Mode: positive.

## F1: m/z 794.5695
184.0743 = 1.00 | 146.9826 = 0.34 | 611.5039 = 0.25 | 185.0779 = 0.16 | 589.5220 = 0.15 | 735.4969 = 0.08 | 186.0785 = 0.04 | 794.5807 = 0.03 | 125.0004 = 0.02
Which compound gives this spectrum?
Best ion formula, uncertain: C43H82NNaO8P+. Likely class: Glycerophospholipids. Eluted at 1195 s.
Annotated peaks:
735.4969 = C40H73NaO8P+ (C3H9N lost)
589.5220 = C38H69O4+
146.9826 = C2H5NaO4P+

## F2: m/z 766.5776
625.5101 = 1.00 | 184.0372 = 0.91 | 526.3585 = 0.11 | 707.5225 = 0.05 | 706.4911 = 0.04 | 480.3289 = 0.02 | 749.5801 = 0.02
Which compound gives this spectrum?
Best ion formula, uncertain: C44H81NO7P+. Eluted at 1197 s.
Annotated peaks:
625.5101 = C40H67NO4+•
184.0372 = C4H11NO5P+

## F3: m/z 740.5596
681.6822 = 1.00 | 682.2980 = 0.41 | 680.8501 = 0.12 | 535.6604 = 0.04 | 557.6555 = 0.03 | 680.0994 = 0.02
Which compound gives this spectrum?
Best ion formula, uncertain: C40H80NNaO7P+. A better scan would help confirm this. Much of the strong signal is not assigned to this ion. Eluted at 1199 s.

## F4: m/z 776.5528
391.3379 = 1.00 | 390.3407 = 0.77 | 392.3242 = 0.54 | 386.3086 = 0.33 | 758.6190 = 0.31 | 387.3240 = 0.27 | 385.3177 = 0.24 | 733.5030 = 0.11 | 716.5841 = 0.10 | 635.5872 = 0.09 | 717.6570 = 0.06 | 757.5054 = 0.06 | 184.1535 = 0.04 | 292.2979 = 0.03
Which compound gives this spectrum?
Best ion formula, uncertain: C45H77NO7P+. The selected precursor is its M+2 isotope peak. Eluted at 1199 s.

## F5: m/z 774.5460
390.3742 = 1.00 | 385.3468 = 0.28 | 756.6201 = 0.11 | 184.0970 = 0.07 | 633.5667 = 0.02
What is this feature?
The ion is C45H77NO7P+. Likely class: Glycerophospholipids. A better scan would help confirm this. Eluted at 1200 s.
Annotated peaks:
390.3742 = C26H48NO+
184.0970 = C9H14NO3+

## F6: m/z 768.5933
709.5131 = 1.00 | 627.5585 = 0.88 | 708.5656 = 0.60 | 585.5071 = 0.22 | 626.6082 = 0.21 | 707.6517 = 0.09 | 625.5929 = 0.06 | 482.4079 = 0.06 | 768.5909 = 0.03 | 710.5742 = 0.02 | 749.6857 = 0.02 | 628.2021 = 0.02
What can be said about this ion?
Best ion formula, uncertain: C44H83NO7P+. A better scan would help confirm this. Eluted at 1207 s.

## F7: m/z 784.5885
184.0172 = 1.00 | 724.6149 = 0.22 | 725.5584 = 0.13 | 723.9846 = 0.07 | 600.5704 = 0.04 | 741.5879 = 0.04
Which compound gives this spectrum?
A weak lead: PC 36:3, C44H82NO8P, [M+H]+. A better scan would help confirm this. Eluted at 1209 s.
Annotated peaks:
184.0172 = C7H7NO3P+

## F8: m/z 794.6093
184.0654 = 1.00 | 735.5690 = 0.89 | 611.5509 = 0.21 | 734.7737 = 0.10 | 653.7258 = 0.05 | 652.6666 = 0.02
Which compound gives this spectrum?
A weak lead: PC 38:3, C46H86NO8P, [M+H-H2O]+. Eluted at 1212 s.

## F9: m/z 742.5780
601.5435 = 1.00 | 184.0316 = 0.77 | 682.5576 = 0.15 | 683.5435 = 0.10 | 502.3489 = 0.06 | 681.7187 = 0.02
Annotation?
Best ion formula, uncertain: C42H81NO7P+. A better scan would help confirm this. Eluted at 1214 s.

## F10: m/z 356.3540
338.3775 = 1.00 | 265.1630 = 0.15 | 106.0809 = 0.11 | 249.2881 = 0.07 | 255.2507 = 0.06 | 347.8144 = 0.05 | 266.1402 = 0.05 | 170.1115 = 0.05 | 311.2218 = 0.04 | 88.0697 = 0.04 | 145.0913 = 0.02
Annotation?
Best ion formula, uncertain: C22H46NO2+. Much of the strong signal is not assigned to this ion. Eluted at 1215 s.

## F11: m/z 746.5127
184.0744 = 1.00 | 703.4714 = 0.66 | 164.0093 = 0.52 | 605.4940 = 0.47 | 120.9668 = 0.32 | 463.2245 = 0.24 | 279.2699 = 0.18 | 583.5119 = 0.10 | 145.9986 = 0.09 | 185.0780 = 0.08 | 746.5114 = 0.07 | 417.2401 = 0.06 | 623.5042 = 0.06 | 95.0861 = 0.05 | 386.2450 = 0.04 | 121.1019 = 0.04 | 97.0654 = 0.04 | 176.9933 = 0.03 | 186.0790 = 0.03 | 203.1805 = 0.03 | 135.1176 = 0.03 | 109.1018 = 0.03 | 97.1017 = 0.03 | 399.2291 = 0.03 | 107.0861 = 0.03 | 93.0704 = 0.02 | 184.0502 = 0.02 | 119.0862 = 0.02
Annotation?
Best ion formula, uncertain: C41H74NNaO7P+. Likely class: Glycerophospholipids. Eluted at 1218 s.
Annotated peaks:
746.5114 = C41H74NNaO7P+ precursor
703.4714 = C39H69NaO7P+ (C2H5N lost)
583.5119 = C39H67O3+
463.2245 = C23H37NaO6P+
417.2401 = C19H39NaO6P+
386.2450 = C18H38NNaO4P+
279.2699 = C19H35O+
164.0093 = C2H8NNaO4P+
145.9986 = C2H6NNaO3P+
121.1019 = C9H13+
95.0861 = C7H11+

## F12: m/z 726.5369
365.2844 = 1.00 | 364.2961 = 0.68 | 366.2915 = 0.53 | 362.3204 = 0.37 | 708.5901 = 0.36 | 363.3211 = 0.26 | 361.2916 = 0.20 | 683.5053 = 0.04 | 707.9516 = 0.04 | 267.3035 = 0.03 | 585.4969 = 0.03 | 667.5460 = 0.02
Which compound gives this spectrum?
Best ion formula, uncertain: C41H75NO7P+. The selected precursor is its M+2 isotope peak. Eluted at 1220 s.

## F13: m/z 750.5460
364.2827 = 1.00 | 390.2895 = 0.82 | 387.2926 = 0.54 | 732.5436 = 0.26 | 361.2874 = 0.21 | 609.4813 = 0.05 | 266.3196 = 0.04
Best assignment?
The ion is C43H77NO7P+. A better scan would help confirm this. Eluted at 1223 s.

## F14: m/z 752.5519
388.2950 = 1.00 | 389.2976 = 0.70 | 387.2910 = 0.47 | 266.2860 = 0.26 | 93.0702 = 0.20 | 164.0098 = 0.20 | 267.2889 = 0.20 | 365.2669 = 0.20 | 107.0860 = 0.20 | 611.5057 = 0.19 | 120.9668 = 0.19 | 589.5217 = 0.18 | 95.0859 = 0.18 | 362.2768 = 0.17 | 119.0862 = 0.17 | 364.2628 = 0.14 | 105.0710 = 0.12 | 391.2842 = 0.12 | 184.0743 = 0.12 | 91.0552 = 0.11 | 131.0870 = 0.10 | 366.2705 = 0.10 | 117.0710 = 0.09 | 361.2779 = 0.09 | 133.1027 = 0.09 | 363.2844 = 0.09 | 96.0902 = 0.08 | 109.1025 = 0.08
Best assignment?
Small ions: 119.0862 C9H11+, 107.0860 C8H11+, 95.0859 C7H11+, 93.0702 C7H9+. Eluted at 1227 s.

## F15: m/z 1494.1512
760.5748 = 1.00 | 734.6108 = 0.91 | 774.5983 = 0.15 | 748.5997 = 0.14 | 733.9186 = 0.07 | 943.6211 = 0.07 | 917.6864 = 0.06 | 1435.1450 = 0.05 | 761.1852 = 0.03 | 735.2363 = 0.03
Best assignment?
Best ion formula, uncertain: C80H164N2NaO16P2+. This ion alone may not settle the call. Much of the strong signal is not assigned to this ion. Eluted at 1229 s.

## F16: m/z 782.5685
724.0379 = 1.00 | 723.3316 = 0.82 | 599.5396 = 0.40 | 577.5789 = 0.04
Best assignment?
The ion is C42H82NNaO8P+. A better scan would help confirm this. Much of the strong signal is not assigned to this ion. Eluted at 1230 s.

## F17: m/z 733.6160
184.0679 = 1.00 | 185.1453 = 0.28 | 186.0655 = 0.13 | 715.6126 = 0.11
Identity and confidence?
Best ion formula, uncertain: C41H84N2O6P+. The selected precursor is its M+2 isotope peak. Eluted at 1235 s.

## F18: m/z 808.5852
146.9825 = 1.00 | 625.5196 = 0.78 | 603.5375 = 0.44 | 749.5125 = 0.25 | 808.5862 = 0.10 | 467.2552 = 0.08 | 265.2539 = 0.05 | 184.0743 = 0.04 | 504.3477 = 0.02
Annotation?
Likely formula C44H84NO8P ([M+Na]+, ion C44H84NNaO8P+). Likely class: Glycerophospholipids. Eluted at 1245 s.
Annotated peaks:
808.5862 = C44H84NNaO8P+ precursor
749.5125 = C41H75NaO8P+ (C3H9N lost)
603.5375 = C39H71O4+
467.2552 = C23H41NaO6P+
265.2539 = C18H33O+
146.9825 = C2H5NaO4P+

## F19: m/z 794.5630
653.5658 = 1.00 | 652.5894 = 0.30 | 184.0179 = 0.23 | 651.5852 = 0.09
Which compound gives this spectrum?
Best ion formula, uncertain: C45H79NO8P+. The selected precursor is its M+2 isotope peak. Eluted at 1247 s.

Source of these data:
Organism: Homo sapiens
Acquired on: LTQ Orbitrap Velos
Sample: time: 48 h; material: cells; treatment: viral protein orf6 plasmid; strain: HEK293T
Data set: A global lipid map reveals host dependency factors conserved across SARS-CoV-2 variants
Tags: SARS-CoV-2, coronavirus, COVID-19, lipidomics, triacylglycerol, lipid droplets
